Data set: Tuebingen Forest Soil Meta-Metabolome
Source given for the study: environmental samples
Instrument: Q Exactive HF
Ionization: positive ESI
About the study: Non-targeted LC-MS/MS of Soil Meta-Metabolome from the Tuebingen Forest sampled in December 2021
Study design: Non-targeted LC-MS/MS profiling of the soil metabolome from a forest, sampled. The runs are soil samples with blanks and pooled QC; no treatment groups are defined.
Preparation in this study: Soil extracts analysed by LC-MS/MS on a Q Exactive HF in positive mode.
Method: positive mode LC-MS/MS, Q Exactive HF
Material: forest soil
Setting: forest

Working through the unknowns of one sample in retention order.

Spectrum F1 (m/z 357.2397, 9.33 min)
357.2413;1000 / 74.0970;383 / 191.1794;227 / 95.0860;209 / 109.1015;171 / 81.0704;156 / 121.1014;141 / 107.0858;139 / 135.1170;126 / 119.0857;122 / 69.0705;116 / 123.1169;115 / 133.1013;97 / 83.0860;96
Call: Best ion formula, uncertain: C21H34NaO3+. Another ion of the same compound would help confirm this. (p = 0.77).
Peak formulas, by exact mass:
  m/z 69.0705 C5H9+
  m/z 81.0704 C6H9+
  m/z 83.0860 C6H11+
  m/z 95.0860 C7H11+
  m/z 107.0858 C8H11+
  m/z 109.1015 C8H13+
  m/z 119.0857 C9H11+
  m/z 123.1169 C9H15+
  m/z 135.1170 C10H15+
  m/z 191.1794 C14H23+
  m/z 357.2413 C21H34NaO3+ precursor

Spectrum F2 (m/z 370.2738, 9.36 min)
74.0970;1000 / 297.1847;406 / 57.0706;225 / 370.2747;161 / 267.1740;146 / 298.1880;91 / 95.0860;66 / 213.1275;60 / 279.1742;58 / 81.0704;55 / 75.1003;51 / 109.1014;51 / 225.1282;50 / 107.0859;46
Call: Best ion formula, uncertain: C24H36NO2+. (p = 0.82).
Peak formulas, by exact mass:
  m/z 57.0706 C4H9+
  m/z 74.0970 C4H12N+
  m/z 81.0704 C6H9+
  m/z 95.0860 C7H11+
  m/z 107.0859 C8H11+
  m/z 109.1014 C8H13+
  m/z 213.1275 C15H17O+
  m/z 225.1282 C16H17O+
  m/z 267.1740 C19H23O+
  m/z 297.1847 C20H25O2+
  m/z 370.2747 C24H36NO2+ precursor

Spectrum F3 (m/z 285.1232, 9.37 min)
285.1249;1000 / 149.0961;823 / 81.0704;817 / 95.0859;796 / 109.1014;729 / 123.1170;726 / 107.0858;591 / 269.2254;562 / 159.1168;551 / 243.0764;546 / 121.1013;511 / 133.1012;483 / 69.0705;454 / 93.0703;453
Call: Best ion formula, uncertain: C16H17N2O3+. Another ion of the same compound would help confirm this. (p = 0.53).
Peak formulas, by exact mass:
  m/z 69.0705 C5H9+
  m/z 81.0704 C6H9+
  m/z 93.0703 C7H9+
  m/z 95.0859 C7H11+
  m/z 107.0858 C8H11+
  m/z 109.1014 C8H13+
  m/z 149.0961 C10H13O+
  m/z 159.1168 C12H15+
  m/z 243.0764 C13H11N2O3+
  m/z 285.1249 C16H17N2O3+ precursor

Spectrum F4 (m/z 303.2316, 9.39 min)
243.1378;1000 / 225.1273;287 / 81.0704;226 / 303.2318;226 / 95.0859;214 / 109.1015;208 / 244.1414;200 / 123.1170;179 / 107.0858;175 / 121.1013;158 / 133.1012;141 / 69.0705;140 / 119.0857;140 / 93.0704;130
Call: Composition C20H31O2+; not identified further. (p = 1.00).
Peak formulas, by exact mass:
  m/z 69.0705 C5H9+
  m/z 81.0704 C6H9+
  m/z 93.0704 C7H9+
  m/z 95.0859 C7H11+
  m/z 107.0858 C8H11+
  m/z 109.1015 C8H13+
  m/z 119.0857 C9H11+
  m/z 123.1170 C9H15+
  m/z 303.2318 C20H31O2+ precursor

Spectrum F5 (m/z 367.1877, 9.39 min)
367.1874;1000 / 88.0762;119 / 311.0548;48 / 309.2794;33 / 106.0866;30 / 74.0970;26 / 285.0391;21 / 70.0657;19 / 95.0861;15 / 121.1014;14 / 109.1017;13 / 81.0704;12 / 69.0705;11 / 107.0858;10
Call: Fragments with one fitting formula: 109.1017 C8H13+, 107.0858 C8H11+, 106.0866 C4H12NO2+, 95.0861 C7H11+, 88.0762 C4H10NO+, 81.0704 C6H9+, 70.0657 C4H8N+. Formula: undetermined. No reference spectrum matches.

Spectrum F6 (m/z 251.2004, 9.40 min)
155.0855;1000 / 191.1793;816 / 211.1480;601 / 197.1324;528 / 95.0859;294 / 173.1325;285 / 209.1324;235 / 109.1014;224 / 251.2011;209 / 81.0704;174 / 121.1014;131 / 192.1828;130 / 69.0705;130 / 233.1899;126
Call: C16H27O2+; most likely C16H26O2 as [M+H]+. No structure assigned.

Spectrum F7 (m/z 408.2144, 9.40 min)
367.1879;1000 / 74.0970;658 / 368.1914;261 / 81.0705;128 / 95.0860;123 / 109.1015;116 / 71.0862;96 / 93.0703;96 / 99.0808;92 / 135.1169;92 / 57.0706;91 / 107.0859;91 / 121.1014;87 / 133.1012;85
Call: Fragments with one fitting formula: 135.1169 C10H15+, 109.1015 C8H13+, 107.0859 C8H11+, 99.0808 C6H11O+, 95.0860 C7H11+, 93.0703 C7H9+, 81.0705 C6H9+. Formula: undetermined. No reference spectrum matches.

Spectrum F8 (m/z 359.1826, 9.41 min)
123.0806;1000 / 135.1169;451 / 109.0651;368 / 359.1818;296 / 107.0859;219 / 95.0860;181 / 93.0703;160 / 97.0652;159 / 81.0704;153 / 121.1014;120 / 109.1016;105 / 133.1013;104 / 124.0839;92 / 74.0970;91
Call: Best ion formula, uncertain: C19H28NaO5+. Another ion of the same compound would help confirm this. (p = 0.85).
Peak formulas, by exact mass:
  m/z 81.0704 C6H9+
  m/z 93.0703 C7H9+
  m/z 95.0860 C7H11+
  m/z 97.0652 C6H9O+
  m/z 107.0859 C8H11+
  m/z 109.0651 C7H9O+
  m/z 109.1016 C8H13+
  m/z 123.0806 C8H11O+
  m/z 135.1169 C10H15+
  m/z 359.1818 C19H28NaO5+ precursor
